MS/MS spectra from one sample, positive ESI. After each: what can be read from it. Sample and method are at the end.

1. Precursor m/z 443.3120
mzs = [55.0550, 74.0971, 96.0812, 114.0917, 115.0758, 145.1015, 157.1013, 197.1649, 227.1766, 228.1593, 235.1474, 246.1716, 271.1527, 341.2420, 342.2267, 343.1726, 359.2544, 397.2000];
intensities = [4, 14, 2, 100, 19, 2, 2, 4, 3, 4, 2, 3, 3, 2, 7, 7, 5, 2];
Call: Ranked ion formulas (unconfirmed): C23H43N2O6+ (65% of fragment height). Under C23H43N2O6+: fragments: 359.2544 C18H35N2O5+, 197.1649 C11H21N2O+, 115.0758 C6H11O2+, 114.0917 C6H12NO+, 74.0971 C4H12N+. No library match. Retention 7.6 min.

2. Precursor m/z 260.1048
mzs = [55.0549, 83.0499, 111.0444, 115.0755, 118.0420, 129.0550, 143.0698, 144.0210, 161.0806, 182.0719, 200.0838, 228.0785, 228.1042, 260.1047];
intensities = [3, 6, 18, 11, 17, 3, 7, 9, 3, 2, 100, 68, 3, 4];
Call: Losses from the precursor: CH4O to 228.0785, C2H4O2 to 200.0838. Ranked ion formulas (unconfirmed): C11H19NO4P+ (76% of fragment height); C12H19ClNO3+ (76% of fragment height). Under C11H19NO4P+: fragments: 228.0785 C10H15NO3P+, 83.0499 C5H7O+. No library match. Retention 7.7 min.

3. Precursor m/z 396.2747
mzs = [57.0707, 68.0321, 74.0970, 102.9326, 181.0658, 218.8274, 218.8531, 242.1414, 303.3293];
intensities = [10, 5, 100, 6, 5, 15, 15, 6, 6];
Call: Ion formula C22H38NO5+; adduct and structure open. This scan alone may not settle the call. (p = 0.94). Retention 7.6 min.
Annotated peaks: 181.0658: C13H9O+ | 74.0970: C4H12N+ | 57.0707: C4H9+

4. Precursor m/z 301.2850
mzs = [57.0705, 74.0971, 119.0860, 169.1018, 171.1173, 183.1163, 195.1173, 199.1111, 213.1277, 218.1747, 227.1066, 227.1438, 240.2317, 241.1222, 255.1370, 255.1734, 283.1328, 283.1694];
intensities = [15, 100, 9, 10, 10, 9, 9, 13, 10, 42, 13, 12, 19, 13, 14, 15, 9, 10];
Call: Tentative composition C17H37N2O2+. Retention 7.6 min.

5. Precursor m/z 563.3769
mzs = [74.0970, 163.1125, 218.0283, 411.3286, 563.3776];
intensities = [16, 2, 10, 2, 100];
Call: Ion formula C27H56NaO10+; adduct and structure open. Another ion of the same compound would help confirm this. Retention 7.7 min.

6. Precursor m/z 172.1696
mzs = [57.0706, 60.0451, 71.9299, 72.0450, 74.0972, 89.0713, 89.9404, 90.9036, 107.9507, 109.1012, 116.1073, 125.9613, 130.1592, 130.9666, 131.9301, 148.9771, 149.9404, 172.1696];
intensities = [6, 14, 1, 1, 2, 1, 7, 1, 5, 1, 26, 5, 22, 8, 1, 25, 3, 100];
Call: [M+H]+ of C10H21NO; best candidate, uncertain: N,N-Dibutylacetamide, CCCCN(CCCC)C(C)=O. Class: Carboxylic acids and derivatives. (p = 0.67). Retention 7.5 min.
Annotated peaks: 172.1696: C10H22NO+ precursor | 130.1592: C8H20N+ loss of C2H2O | 116.1073: C6H14NO+ loss of C4H8 | 109.1012: C8H13+ loss of C2H9NO | 74.0972: C4H12N+ loss of C6H10O | 60.0451: C2H6NO+ loss of C8H16 | 57.0706: C4H9+ loss of C6H13NO
Structure candidates for C10H21NO [M+H]+, most likely first: N,N-Dibutylacetamide, CCCCN(CCCC)C(C)=O (67%) | none of these (33%)

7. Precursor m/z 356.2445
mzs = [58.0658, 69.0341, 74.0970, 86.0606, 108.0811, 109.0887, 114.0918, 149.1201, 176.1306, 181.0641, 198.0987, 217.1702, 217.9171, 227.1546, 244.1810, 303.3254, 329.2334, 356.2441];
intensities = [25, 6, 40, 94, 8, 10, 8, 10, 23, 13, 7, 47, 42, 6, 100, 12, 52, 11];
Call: Losses from the precursor: HCN to 329.2334. By mass alone: 114.0918 C6H12NO+, 108.0811 C7H10N+, 86.0606 C4H8NO+, 74.0970 C4H12N+, 69.0341 C4H5O+. No formula scored well. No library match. Retention 7.6 min.

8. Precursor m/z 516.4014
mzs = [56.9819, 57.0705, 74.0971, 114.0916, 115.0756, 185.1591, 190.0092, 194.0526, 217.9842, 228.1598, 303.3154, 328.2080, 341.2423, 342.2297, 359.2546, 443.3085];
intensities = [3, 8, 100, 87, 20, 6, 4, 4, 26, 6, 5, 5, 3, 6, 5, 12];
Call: By mass alone: 115.0756 C6H11O2+, 114.0916 C6H12NO+, 74.0971 C4H12N+, 57.0705 C4H9+. Ranked ion formulas (unconfirmed): C27H54N3O6+ (55% of fragment height). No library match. Retention 7.6 min.

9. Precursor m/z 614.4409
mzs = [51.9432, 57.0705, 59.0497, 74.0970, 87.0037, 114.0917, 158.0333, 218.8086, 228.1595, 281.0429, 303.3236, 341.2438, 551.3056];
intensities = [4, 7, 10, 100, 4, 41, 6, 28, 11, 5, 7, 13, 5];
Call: By mass alone: 114.0917 C6H12NO+, 74.0970 C4H12N+, 59.0497 C3H7O+, 57.0705 C4H9+. No formula scored well. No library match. Retention 7.7 min.

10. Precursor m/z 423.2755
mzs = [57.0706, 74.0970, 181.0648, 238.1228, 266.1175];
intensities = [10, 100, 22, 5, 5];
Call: Ranked ion formulas (unconfirmed): C25H35N4O2+ (86% of fragment height). The first would be C25H34N4O2 as [M+H]+. Under C25H35N4O2+: fragment formulas: 266.1175 C17H16NO2+, 238.1228 C16H16NO+, 181.0648 C13H9O+, 74.0970 C4H12N+, 57.0706 C4H9+. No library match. Retention 7.7 min.

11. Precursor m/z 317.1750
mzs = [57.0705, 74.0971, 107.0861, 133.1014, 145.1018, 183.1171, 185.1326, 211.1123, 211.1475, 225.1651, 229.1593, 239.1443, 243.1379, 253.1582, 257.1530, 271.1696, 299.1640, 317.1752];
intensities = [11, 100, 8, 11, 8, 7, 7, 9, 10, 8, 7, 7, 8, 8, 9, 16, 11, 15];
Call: Ion formula C19H25O4+; adduct and structure open. Some main peaks are unassigned, so the spectrum may be mixed. Retention 7.6 min.

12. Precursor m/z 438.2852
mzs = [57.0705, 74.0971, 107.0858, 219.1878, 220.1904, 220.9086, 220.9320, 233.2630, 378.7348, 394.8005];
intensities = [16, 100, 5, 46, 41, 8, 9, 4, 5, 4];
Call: Tentative composition C24H40NO6+. This scan alone may not settle the call. (p = 0.70). Retention 7.7 min.
Annotated peaks: 220.1904: C11H26NO3+ | 107.0858: C8H11+ | 74.0971: C4H12N+ | 57.0705: C4H9+

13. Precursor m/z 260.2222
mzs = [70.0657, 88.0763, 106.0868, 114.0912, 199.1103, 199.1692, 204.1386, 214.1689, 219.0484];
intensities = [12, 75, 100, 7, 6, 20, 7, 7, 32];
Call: Likely N,N-bis(2-hydroxyethyl)decanamide, CCCCCCCCCC(=O)N(CCO)CCO (C14H29NO3, [M+H]+). Class: Fatty Acyls. (p = 0.75). Retention 7.6 min.
Annotated peaks: 199.1692: C12H23O2+ loss of C2H7NO | 114.0912: C6H12NO+ loss of C8H18O2 | 106.0868: C4H12NO2+ from *N(CCO)CCO | 88.0763: C4H10NO+ loss of C10H20O2 | 70.0657: C4H8N+ loss of C10H22O3
Structure candidates for C14H29NO3 [M+H]+, most likely first: N,N-bis(2-hydroxyethyl)decanamide, CCCCCCCCCC(=O)N(CCO)CCO (75%) | none of these (25%)

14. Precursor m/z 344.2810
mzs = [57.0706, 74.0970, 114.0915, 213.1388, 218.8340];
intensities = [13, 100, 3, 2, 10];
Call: By mass alone: 74.0970 C4H12N+. No formula scored well. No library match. Retention 7.5 min.

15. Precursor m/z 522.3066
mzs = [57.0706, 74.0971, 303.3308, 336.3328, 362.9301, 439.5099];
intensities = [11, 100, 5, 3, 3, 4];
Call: [M+H]+ of C28H43NO8; a weak lead is CCC(C)NC(Cc1ccc(OC(=O)C(C)(C)C)c(OC(=O)C(C)(C)C)c1)(OC(=O)C(C)(C)C)C(=O)O or something close to it. Class: Carboxylic acids and derivatives. This scan alone may not settle the call. (p = 0.50). Retention 7.6 min.
Annotated peaks: 74.0971: C4H12N+ | 57.0706: C4H9+
Structure candidates for C28H43NO8 [M+H]+, most likely first: CCC(C)NC(Cc1ccc(OC(=O)C(C)(C)C)c(OC(=O)C(C)(C)C)c1)(OC(=O)C(C)(C)C)C(=O)O (13%) | CCC(C)NC(Cc1ccc(OC(=O)C(C)(C)C)c(OC(=O)C(C)(C)C)c1)(OC(=O)C(C)CC)C(=O)O (4%) | none of these (83%)

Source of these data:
Source given for the study: environmental samples
Acquired on: Q Exactive
Method: LC-MS/MS positive mode, Q Exactive
Material: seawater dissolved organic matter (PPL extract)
Setting: CTD cast seawater
Data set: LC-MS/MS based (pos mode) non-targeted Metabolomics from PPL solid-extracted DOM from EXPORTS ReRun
